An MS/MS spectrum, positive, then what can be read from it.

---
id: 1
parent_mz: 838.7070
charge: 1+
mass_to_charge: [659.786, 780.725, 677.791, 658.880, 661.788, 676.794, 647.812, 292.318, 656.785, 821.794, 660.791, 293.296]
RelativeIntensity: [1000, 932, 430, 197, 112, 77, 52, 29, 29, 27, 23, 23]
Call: The ion is C50H96NO8+. This scan alone may not settle the call. Some main peaks are unassigned, so the spectrum may be mixed. Observed at 3876 s.

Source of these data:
Source: Homo sapiens
Mass spectrometer: LTQ Orbitrap Velos
Run details: treatment: MERS-CoV delta4b mutant infection; method: lipidomics, positive mode; material: Calu-3 2B4 cells; time: 24 hours
Dataset: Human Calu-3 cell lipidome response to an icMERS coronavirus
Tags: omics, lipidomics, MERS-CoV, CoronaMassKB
